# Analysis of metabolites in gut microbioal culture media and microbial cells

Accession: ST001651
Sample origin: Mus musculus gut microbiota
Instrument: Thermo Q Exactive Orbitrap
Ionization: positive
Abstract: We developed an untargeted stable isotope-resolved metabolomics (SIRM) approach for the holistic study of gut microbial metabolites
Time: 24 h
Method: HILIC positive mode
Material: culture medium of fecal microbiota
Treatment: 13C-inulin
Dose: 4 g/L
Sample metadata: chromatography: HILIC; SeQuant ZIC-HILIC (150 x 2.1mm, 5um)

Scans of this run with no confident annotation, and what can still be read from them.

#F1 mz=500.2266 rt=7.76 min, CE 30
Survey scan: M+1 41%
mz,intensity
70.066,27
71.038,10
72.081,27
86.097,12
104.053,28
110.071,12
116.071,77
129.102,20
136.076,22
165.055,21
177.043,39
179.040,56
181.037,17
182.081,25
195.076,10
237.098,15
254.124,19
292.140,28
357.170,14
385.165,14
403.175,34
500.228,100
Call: By mass alone: 116.071 C5H10NO2+, 110.071 C5H8N3+, 86.097 C5H12N+, 72.081 C4H10N+, 70.066 C4H8N+. No confident formula. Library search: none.

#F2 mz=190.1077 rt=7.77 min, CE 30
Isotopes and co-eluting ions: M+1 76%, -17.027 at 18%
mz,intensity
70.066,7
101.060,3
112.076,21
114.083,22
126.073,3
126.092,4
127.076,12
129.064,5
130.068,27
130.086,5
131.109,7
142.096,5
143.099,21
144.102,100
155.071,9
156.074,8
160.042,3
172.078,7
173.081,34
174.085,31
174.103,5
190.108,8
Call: Precursor loses NH3 to 173.081, CH2O2 to 144.102. By mass alone: 144.102 C7H14NO2+, 127.076 C7H11O2+, 112.076 C6H10NO+, 70.066 C4H8N+. No confident formula. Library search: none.

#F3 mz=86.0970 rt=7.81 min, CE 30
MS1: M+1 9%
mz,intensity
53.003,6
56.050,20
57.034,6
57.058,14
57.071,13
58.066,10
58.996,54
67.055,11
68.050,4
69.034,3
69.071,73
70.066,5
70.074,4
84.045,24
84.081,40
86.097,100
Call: Likely formula C5H11N ([M+H]+, ion C5H12N+). Confidence 0.73.
Fragment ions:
- 56.050 C3H6N+ (C2H6 lost)
- 57.071 C4H9+ (CH3N lost)
- 58.066 C3H8N+ (C2H4 lost)
- 69.071 C5H9+ (NH3 lost)
- 70.066 C4H8N+ (CH4 lost)
- 86.097 C5H12N+ (precursor)
Chance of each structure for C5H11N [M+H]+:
- 0.19 Piperidine, C1CCNCC1
- 0.06 Cyclopentylamine, NC1CCCC1
- 0.75 not listed

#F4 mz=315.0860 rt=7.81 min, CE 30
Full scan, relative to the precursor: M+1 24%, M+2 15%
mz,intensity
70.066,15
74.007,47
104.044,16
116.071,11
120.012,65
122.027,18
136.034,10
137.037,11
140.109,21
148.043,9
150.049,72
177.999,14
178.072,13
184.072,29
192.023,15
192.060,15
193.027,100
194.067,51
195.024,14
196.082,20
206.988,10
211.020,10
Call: By mass alone: 116.071 C5H10NO2+, 70.066 C4H8N+. No confident formula. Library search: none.

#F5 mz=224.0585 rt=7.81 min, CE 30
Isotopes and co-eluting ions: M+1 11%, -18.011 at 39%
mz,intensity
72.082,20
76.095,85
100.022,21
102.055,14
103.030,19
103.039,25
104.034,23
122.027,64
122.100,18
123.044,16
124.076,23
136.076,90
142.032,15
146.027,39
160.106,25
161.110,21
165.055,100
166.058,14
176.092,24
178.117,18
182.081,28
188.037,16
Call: Best ion formula, uncertain: C7H14NO5S+. This ion alone may not settle the call. Some main peaks are unassigned, so the spectrum may be mixed.

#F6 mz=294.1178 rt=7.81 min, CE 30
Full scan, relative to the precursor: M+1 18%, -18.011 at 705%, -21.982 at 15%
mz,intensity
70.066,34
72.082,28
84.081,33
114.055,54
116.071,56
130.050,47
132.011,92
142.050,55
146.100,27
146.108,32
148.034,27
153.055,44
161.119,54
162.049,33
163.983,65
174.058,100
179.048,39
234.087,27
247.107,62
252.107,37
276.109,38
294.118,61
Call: Precursor loses H2O to 276.109, C2H2O to 252.107, C6H12O6 to 114.055. By mass alone: 142.050 C6H8NO3+, 130.050 C5H8NO3+, 116.071 C5H10NO2+, 114.055 C5H8NO2+, 84.081 C5H10N+, 72.082 C4H10N+, 70.066 C4H8N+. No confident formula. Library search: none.

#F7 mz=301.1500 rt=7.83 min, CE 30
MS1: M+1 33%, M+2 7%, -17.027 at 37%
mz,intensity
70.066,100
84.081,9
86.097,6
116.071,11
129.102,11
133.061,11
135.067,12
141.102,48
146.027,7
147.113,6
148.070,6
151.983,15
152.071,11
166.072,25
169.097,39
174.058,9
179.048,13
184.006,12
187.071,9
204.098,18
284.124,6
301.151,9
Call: By mass alone: 147.113 C6H15N2O2+, 116.071 C5H10NO2+, 86.097 C5H12N+, 84.081 C5H10N+, 70.066 C4H8N+. No confident formula. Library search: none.

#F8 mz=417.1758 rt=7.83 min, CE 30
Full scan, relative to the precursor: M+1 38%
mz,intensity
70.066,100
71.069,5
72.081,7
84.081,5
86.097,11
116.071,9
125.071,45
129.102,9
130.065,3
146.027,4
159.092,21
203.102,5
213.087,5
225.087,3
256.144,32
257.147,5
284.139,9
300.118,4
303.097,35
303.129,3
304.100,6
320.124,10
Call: [M+H]+ of C20H24N4O6; a weak lead is O=C(O)CC(NC(=O)C(Cc1c[nH]c2ccccc12)NC(=O)C1CCCN1)C(=O)O or something close to it. Confidence 0.69.
Fragment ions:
- 70.066 C4H8N+
- 72.081 C4H10N+
- 84.081 C5H10N+
- 86.097 C5H12N+
- 116.071 C5H10NO2+
- 125.071 C6H9N2O+
- 129.102 C6H13N2O+
- 159.092 C10H11N2+
- 203.102 C8H15N2O4+
- 213.087 C9H13N2O4+
- 256.144 C15H18N3O+
- 284.139 C16H18N3O2+
- 303.097 C15H15N2O5+
- 320.124 C15H18N3O5+ (C5H7NO lost)
Chance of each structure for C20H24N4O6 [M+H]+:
- 0.69 O=C(O)CC(NC(=O)C(Cc1c[nH]c2ccccc12)NC(=O)C1CCCN1)C(=O)O
- 0.31 not listed

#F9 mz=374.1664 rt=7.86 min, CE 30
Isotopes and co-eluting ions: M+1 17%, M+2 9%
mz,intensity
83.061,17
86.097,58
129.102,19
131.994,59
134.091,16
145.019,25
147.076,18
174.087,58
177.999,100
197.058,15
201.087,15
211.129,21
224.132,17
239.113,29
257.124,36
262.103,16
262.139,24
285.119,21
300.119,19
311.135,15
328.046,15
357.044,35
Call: By mass alone: 174.087 C6H12N3O3+, 147.076 C5H11N2O3+, 86.097 C5H12N+, 83.061 C4H7N2+. No confident formula. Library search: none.

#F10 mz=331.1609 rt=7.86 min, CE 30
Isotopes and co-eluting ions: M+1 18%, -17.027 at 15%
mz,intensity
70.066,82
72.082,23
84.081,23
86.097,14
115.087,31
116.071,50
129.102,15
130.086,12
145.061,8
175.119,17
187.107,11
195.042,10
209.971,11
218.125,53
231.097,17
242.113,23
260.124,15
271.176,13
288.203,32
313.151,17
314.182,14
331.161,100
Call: Likely formula C13H22N4O6 ([M+H]+, ion C13H23N4O6+). This scan alone may not settle the call. Confidence 0.77.
Fragment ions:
- 70.066 C4H8N+
- 72.082 C4H10N+
- 84.081 C5H10N+
- 86.097 C5H12N+
- 115.087 C5H11N2O+
- 116.071 C5H10NO2+
- 129.102 C6H13N2O+
- 130.086 C6H12NO2+
- 145.061 C5H9N2O3+
- 175.119 C6H15N4O2+
- 187.107 C8H15N2O3+
- 231.097 C9H15N2O5+
- 242.113 C10H16N3O4+ (C3H7NO2 lost)
- 260.124 C10H18N3O5+ (C3H5NO lost)
- 313.151 C13H21N4O5+ (H2O lost)
- 331.161 C13H23N4O6+ (precursor)

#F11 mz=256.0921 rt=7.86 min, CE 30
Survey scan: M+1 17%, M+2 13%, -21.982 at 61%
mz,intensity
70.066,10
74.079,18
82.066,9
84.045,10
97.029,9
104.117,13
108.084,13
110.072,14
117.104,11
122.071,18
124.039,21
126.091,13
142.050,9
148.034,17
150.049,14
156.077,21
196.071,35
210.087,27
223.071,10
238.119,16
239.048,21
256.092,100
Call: Precursor loses CH2O2 to 210.087, C2H4O2 to 196.071. By mass alone: 156.077 C6H10N3O2+, 142.050 C6H8NO3+, 122.071 C6H8N3+, 97.029 C5H5O2+, 84.045 C4H6NO+, 82.066 C5H8N+, 70.066 C4H8N+. No confident formula. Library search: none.

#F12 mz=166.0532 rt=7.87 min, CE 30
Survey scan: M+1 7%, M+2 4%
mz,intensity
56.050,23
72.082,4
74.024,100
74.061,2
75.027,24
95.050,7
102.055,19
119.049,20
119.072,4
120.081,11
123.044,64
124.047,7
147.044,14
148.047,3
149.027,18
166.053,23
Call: [M+H]+ of C5H11NO3S, probably Methionine sulfoxide, C[S+]([O-])CCC(N)C(=O)O. Confidence 0.76.
Fragment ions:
- 56.050 C3H6N+
- 72.082 C4H10N+ (CH2O3S lost)
- 74.024 C2H4NO2+ (C3H8OS lost)
- 102.055 C4H8NO2+ (piece *CCC(N)C(=O)O)
- 149.027 C5H9O3S+ (NH3 lost)
- 166.053 C5H12NO3S+ (precursor)
Chance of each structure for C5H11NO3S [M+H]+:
- 0.76 Methionine sulfoxide, C[S+]([O-])CCC(N)C(=O)O
- 0.24 not listed

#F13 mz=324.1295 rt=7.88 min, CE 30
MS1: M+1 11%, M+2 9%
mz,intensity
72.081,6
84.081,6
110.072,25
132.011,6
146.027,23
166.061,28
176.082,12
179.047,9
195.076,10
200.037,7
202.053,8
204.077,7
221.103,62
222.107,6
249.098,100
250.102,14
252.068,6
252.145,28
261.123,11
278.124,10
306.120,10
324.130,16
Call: [M+H]+ of C13H17N5O5; a weak lead is Anorexigenic peptide, O=C(O)CNC(=O)C(Cc1cnc[nH]1)NC(=O)C1CCC(=O)N1 or something close to it. Confidence 0.63.
Fragment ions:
- 72.081 C4H10N+
- 84.081 C5H10N+
- 110.072 C5H8N3+
- 166.061 C7H8N3O2+
- 176.082 C9H10N3O+
- 195.076 C9H11N2O3+
- 204.077 C10H10N3O2+
- 221.103 C10H13N4O2+
- 249.098 C11H13N4O3+ (C2H5NO2 lost)
- 252.145 C11H18N5O2+ (C2O3 lost)
- 261.123 C12H15N5O2+•
- 278.124 C12H16N5O3+ (CH2O2 lost)
- 306.120 C13H16N5O4+ (H2O lost)
- 324.130 C13H18N5O5+ (precursor)
Chance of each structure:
- 0.63 Anorexigenic peptide, O=C(O)CNC(=O)C(Cc1cnc[nH]1)NC(=O)C1CCC(=O)N1 as [M+H]+
- 0.05 NC(CCC(=O)O)C(=O)NC(Cc1cnc[nH]1)C(=O)NCC(=O)O as [M+H-H2O]+
- 0.32 not listed

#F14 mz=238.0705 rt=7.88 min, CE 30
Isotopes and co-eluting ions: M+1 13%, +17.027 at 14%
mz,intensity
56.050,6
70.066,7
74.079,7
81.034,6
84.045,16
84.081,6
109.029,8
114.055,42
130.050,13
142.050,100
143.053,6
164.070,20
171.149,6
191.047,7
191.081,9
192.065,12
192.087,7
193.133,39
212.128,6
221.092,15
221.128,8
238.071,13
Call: [M+H]+ of C11H11NO5; a weak lead is O=C(CN1C(=O)CCC1C(=O)O)c1ccco1 or something close to it. Confidence 0.51.
Fragment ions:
- 56.050 C3H6N+
- 70.066 C4H8N+
- 81.034 C5H5O+
- 84.045 C4H6NO+
- 109.029 C6H5O2+
- 114.055 C5H8NO2+
- 130.050 C5H8NO3+
- 142.050 C6H8NO3+ (C5H4O2 lost)
- 164.070 C9H10NO2+ (C2H2O3 lost)
- 192.065 C10H10NO3+ (CH2O2 lost)
- 238.071 C11H12NO5+ (precursor)
Chance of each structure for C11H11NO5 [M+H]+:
- 0.36 O=C(CN1C(=O)CCC1C(=O)O)c1ccco1
- 0.64 not listed

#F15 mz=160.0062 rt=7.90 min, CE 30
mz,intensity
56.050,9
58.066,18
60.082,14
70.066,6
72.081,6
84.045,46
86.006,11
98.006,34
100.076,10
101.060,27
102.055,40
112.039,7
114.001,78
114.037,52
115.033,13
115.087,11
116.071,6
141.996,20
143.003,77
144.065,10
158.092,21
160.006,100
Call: Likely formula C5H5NO3S ([M+H]+, ion C5H6NO3S+). Confidence 0.78. The spectrum may be mixed.
Fragment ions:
- 56.050 C3H6N+
- 84.045 C4H6NO+ (CO2S lost)
- 86.006 C3H4NS+ (C2H2O3 lost)
- 98.006 C4H4NS+ (CH2O3 lost)
- 112.039 C5H6NO2+ (OS lost)
- 114.001 C4H4NOS+ (CH2O2 lost)
- 141.996 C5H4NO2S+ (H2O lost)
- 143.003 C5H5NO2S+•
- 160.006 C5H6NO3S+ (precursor)
Chance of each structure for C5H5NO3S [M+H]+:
- 0.18 O=C(O)C1=NC=CS(O)=C1 (in silico)
- 0.82 not listed
